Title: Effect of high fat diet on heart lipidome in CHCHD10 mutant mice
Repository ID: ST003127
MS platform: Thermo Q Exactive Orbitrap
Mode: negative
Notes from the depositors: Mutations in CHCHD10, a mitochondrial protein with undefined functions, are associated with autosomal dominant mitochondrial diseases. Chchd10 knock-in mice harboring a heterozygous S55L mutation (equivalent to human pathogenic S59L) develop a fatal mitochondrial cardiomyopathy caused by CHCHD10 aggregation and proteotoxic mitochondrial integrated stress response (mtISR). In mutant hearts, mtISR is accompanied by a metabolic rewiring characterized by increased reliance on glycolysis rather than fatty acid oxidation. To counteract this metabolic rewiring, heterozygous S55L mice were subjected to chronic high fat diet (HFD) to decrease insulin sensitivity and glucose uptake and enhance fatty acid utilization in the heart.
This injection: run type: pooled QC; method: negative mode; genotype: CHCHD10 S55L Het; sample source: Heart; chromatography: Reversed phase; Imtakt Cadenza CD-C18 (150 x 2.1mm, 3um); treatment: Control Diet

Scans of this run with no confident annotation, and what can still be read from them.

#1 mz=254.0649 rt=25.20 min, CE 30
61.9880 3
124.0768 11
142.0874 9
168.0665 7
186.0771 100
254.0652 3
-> Formula: undetermined. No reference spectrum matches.

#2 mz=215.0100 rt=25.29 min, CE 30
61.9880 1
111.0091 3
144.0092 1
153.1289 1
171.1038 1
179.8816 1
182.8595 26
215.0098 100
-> Reads as inorganic or metal-containing ion.

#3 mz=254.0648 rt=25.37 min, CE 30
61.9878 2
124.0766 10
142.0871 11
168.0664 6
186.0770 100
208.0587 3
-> Formula: undetermined. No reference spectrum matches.

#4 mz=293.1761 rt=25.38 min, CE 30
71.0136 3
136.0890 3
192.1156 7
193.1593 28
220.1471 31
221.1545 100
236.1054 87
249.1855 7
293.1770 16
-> [M-H]- of C17H26O4; probably CC(C)(C)C1=CC(O)(CCC(=O)O)C=C(C(C)(C)C)C1=O or a near isomer. Likely class: Prenol lipids.
Chance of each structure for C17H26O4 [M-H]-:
CC(C)(C)C1=CC(O)(CCC(=O)O)C=C(C(C)(C)C)C1=O (0.46)
not listed (0.54)

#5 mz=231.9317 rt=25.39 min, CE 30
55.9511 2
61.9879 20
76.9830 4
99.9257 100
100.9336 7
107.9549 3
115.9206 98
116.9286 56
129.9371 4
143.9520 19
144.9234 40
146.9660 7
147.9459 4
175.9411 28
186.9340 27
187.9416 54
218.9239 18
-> Reads as inorganic or metal-containing ion.

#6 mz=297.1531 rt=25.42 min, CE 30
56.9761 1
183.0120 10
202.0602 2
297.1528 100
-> Tentative composition C16H25O3S-.
Chance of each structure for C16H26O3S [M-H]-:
4-decan-3-ylbenzenesulfonic acid, CCCCCCCC(CC)c1ccc(S(=O)(=O)O)cc1 (0.20)
not listed (0.80)

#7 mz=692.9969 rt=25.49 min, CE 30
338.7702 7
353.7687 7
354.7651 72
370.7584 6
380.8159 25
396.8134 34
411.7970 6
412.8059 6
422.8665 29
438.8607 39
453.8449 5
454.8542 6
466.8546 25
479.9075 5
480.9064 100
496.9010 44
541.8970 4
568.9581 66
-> Reads as inorganic or metal-containing ion.

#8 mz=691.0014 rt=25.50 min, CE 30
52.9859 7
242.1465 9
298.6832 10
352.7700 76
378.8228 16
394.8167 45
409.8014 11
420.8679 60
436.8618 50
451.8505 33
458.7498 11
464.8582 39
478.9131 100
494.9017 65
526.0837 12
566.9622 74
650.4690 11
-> Reads as inorganic or metal-containing ion.

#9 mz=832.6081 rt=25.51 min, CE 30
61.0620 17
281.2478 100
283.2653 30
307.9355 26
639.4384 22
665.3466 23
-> Likely formula C44H86NO8P ([M+HCOO]-, ion C45H87NO10P-).

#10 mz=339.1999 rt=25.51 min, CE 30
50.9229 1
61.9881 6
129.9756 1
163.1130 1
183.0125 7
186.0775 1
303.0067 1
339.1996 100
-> Tentative composition C19H31O3S-.

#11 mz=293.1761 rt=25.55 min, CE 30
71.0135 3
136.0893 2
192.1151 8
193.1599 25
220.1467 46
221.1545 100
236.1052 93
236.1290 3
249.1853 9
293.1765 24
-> [M-H]- of C17H26O4; probably CC(C)(C)C1=CC(O)(CCC(=O)O)C=C(C(C)(C)C)C1=O or a near isomer. Likely class: Prenol lipids.
Chance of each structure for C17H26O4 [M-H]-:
CC(C)(C)C1=CC(O)(CCC(=O)O)C=C(C(C)(C)C)C1=O (0.46)
not listed (0.54)

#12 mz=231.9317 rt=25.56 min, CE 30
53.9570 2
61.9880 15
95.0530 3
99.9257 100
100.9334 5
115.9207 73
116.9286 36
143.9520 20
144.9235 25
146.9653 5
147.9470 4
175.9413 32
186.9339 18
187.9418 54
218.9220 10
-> Reads as inorganic or metal-containing ion.

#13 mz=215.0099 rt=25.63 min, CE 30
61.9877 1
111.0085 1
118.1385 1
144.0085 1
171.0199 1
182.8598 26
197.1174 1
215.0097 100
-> Reads as inorganic or metal-containing ion.

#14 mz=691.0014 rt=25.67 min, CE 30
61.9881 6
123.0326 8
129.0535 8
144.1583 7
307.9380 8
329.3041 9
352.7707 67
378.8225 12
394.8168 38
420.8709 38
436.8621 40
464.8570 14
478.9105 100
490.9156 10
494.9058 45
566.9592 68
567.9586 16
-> Reads as inorganic or metal-containing ion.

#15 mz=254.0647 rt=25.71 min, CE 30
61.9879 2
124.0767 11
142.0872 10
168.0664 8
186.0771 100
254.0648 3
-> Formula: undetermined. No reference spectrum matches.

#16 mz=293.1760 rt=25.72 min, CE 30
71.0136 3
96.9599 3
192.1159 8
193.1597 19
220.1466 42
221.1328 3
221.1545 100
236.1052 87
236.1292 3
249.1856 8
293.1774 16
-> [M-H]- of C17H26O4; probably CC(C)(C)C1=CC(O)(CCC(=O)O)C=C(C(C)(C)C)C1=O or a near isomer. Likely class: Prenol lipids.
Chance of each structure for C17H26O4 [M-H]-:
CC(C)(C)C1=CC(O)(CCC(=O)O)C=C(C(C)(C)C)C1=O (0.46)
not listed (0.54)

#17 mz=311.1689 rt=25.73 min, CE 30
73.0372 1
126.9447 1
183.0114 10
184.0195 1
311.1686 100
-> Likely formula C17H28O3S ([M-H]-, ion C17H27O3S-). Likely class: Benzene and substituted derivatives.
Chance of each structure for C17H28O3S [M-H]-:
4-undecan-3-ylbenzenesulfonic acid, CCCCCCCCC(CC)c1ccc(S(=O)(=O)O)cc1 (0.23)
C11-LAS, CCCCCCC(CCCC)c1ccc(S(=O)(=O)O)cc1 (0.12)
4-undecylbenzenesulfonic acid, CCCCCCCCCCCc1ccc(S(=O)(=O)O)cc1 (0.05)
not listed (0.60)

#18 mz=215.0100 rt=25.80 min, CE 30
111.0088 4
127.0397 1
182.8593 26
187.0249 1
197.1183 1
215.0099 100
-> Reads as inorganic or metal-containing ion. A better scan would help confirm this.

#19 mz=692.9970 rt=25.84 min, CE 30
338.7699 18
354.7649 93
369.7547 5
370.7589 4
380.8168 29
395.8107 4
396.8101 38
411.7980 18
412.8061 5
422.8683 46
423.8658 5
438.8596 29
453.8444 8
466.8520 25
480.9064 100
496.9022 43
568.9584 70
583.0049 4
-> Reads as inorganic or metal-containing ion.

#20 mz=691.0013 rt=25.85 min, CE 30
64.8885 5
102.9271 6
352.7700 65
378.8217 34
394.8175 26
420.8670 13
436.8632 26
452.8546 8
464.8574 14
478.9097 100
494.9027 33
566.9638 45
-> Reads as inorganic or metal-containing ion.

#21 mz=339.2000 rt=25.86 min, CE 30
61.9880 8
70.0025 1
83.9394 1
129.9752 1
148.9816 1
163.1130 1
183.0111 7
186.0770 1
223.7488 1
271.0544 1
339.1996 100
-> Tentative composition C19H31O3S-.

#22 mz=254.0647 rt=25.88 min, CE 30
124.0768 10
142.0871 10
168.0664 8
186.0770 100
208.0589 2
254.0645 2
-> Formula: undetermined. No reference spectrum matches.

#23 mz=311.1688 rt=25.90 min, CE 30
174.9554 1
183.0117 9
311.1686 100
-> Tentative composition C17H27O3S-. A better scan would help confirm this.
Chance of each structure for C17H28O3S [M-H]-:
4-undecan-3-ylbenzenesulfonic acid, CCCCCCCCC(CC)c1ccc(S(=O)(=O)O)cc1 (0.15)
C11-LAS, CCCCCCC(CCCC)c1ccc(S(=O)(=O)O)cc1 (0.07)
4-undecylbenzenesulfonic acid, CCCCCCCCCCCc1ccc(S(=O)(=O)O)cc1 (0.03)
not listed (0.75)

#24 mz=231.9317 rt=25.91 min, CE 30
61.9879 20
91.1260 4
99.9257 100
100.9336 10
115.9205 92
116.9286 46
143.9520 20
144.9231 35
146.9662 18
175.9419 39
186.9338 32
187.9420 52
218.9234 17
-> Reads as inorganic or metal-containing ion.

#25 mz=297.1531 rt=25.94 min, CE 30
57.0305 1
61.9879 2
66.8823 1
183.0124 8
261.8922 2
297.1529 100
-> Tentative composition C16H25O3S-.
